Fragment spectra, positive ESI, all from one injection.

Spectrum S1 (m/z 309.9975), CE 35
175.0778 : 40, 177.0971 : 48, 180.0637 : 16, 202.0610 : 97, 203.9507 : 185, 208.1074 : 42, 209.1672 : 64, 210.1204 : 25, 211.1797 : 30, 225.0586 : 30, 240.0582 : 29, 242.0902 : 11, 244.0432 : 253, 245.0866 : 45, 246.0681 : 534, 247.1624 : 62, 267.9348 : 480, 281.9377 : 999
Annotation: Reads as inorganic or metal-containing ion. A better scan would help confirm this. Confidence 0.78. tR 3.7 min.

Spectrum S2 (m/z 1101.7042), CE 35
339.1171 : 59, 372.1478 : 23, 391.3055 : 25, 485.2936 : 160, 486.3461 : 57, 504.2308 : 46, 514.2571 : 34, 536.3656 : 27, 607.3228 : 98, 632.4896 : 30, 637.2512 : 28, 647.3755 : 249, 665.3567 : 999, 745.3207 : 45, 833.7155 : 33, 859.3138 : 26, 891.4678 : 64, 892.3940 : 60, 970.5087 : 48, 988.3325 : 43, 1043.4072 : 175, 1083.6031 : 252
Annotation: [M+H]+ of C60H92N8O11; a weak lead is Aureobasidin A, CCC(C)C1NC(=O)C2CCCN2C(=O)C(Cc2ccccc2)N(C)C(=O)C(Cc2ccccc2)NC(=O)C(C(C)C)N(C)C(=O)C(C(C)CC)OC(=O)C(C(C)(C)O)N(C)C(=O)C(CC(C)C)NC(=O)C(C(C)C)N(C)C1=O or something close to it. A better scan would help confirm this. Confidence 0.52. tR 3.7 min.
Chance of each structure for C60H92N8O11 [M+H]+: Aureobasidin A, CCC(C)C1NC(=O)C2CCCN2C(=O)C(Cc2ccccc2)N(C)C(=O)C(Cc2ccccc2)NC(=O)C(C(C)C)N(C)C(=O)C(C(C)CC)OC(=O)C(C(C)(C)O)N(C)C(=O)C(CC(C)C)NC(=O)C(C(C)C)N(C)C1=O: 0.52; CCC(C)C1OC(=O)C(C(C)(C)O)N(C)C(=O)C(CC(C)C)NC(=O)C(C(C)C)N(C)C(=O)C(CC(C)C)NC(=O)C2CCCN2C(=O)C(Cc2ccccc2)N(C)C(=O)C(Cc2ccccc2)NC(=O)C(C(C)C)N(C)C1=O: 0.03; something else: 0.45
Peaks: 745.3207 C38H45N6O10+; 891.4678 C45H63N8O11+

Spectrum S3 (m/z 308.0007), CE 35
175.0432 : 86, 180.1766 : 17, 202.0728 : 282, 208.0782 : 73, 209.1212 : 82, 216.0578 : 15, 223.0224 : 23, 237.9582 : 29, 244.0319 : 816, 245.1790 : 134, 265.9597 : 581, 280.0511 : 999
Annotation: Reads as inorganic or metal-containing ion. A better scan would help confirm this. Confidence 0.78. tR 3.7 min.

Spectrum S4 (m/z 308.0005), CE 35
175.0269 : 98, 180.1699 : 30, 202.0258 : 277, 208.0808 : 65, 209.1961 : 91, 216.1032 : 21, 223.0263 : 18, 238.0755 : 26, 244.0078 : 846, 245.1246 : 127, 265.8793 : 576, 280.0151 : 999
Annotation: Reads as inorganic or metal-containing ion. A better scan would help confirm this. Confidence 0.78. tR 3.7 min.

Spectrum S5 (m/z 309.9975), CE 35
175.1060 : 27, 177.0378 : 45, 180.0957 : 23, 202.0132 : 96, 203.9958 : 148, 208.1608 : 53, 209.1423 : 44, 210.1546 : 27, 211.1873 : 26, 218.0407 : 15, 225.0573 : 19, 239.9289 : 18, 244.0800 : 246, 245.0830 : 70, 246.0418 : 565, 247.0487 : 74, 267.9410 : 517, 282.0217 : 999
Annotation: Reads as inorganic or metal-containing ion. A better scan would help confirm this. Confidence 0.78. tR 3.7 min.

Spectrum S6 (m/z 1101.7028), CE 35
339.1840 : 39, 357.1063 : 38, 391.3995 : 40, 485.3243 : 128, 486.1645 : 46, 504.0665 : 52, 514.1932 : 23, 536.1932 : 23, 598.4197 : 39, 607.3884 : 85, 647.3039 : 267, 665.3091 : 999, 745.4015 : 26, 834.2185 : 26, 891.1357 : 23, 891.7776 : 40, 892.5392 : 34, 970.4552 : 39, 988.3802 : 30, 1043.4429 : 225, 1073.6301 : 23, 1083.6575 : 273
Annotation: [M+H]+ of C60H92N8O11; a weak lead is Aureobasidin A, CCC(C)C1NC(=O)C2CCCN2C(=O)C(Cc2ccccc2)N(C)C(=O)C(Cc2ccccc2)NC(=O)C(C(C)C)N(C)C(=O)C(C(C)CC)OC(=O)C(C(C)(C)O)N(C)C(=O)C(CC(C)C)NC(=O)C(C(C)C)N(C)C1=O or something close to it. A better scan would help confirm this. Confidence 0.52. tR 3.7 min.
Chance of each structure for C60H92N8O11 [M+H]+: Aureobasidin A, CCC(C)C1NC(=O)C2CCCN2C(=O)C(Cc2ccccc2)N(C)C(=O)C(Cc2ccccc2)NC(=O)C(C(C)C)N(C)C(=O)C(C(C)CC)OC(=O)C(C(C)(C)O)N(C)C(=O)C(CC(C)C)NC(=O)C(C(C)C)N(C)C1=O: 0.52; CCC(C)C1OC(=O)C(C(C)(C)O)N(C)C(=O)C(CC(C)C)NC(=O)C(C(C)C)N(C)C(=O)C(CC(C)C)NC(=O)C2CCCN2C(=O)C(Cc2ccccc2)N(C)C(=O)C(Cc2ccccc2)NC(=O)C(C(C)C)N(C)C1=O: 0.05; something else: 0.43

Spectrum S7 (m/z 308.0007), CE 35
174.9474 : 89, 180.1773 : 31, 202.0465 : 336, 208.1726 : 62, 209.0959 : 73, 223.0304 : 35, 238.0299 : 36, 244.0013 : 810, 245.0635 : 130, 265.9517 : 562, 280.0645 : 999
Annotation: Reads as inorganic or metal-containing ion. A better scan would help confirm this. Confidence 0.78. tR 3.7 min.

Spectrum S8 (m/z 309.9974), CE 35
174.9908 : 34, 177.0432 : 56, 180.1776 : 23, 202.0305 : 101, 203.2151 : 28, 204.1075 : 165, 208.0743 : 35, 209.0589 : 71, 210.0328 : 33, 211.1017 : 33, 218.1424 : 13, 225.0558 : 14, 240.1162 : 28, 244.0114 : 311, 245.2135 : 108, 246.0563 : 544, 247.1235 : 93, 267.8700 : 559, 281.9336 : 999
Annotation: Reads as inorganic or metal-containing ion. A better scan would help confirm this. Confidence 0.78. tR 3.7 min.

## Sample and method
Source given for the study: Brassica oleracea var. capitata
Mass spectrometer: LTQ-FT (Thermo Fisher Scientific)
Sample: cultivar: Satsuki Jouou; tissue: leaf; organism: Brassica oleracea var. capitata
Data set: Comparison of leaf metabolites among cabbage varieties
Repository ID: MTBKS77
